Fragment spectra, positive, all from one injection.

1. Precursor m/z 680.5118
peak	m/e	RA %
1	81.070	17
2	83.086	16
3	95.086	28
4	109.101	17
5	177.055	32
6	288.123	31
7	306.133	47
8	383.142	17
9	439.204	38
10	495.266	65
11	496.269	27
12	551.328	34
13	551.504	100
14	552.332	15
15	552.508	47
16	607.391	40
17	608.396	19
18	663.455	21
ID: Best ion formula, uncertain: C39H70NO8+. This scan alone may not settle the call. Observed at 6.1 min.

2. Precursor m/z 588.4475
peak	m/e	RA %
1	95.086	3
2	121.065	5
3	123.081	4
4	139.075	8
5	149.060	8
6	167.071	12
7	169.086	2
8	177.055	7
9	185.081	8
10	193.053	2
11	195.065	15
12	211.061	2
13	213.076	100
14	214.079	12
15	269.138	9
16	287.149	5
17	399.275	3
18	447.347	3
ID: Peaks explained: 269.138 C14H21O5+, 213.076 C10H13O5+, 195.065 C10H11O4+, 167.071 C9H11O3+, 149.060 C9H9O2+, 139.075 C8H11O2+. C32H62NO8+; most likely C32H58O8 as [M+NH4]+. No structure assigned. Confidence 0.88. Observed at 6.1 min.
Candidates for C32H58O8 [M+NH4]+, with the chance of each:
tris(2-ethylhexyl) 2-acetyloxypropane-1,2,3-tricarboxylate, CCCCC(CC)COC(=O)CC(CC(=O)OCC(CC)CCCC)(OC(C)=O)C(=O)OCC(CC)CCCC (27%)
not listed (73%)

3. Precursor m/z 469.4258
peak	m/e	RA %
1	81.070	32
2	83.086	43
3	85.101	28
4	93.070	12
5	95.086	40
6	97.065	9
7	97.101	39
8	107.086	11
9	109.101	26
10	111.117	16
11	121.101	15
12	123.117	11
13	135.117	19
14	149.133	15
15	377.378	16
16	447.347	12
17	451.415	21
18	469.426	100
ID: Fragment formulas: 97.101 C7H13+, 95.086 C7H11+, 83.086 C6H11+, 81.070 C6H9+. A weak lead: MG 26:1, C29H56O4, [M+H]+. Confidence 0.52. Observed at 6.1 min.

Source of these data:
Organism or sample type: Zea mays with Bacillus subtilis
Mass spectrometer: Q-Exactive
Preparation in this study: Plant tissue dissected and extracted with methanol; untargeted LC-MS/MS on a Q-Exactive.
Extract: methanol
Material: corn plant tissue
Treatment: Bacillus subtilis inoculation
Title: Corn-Bacillus Interaction V
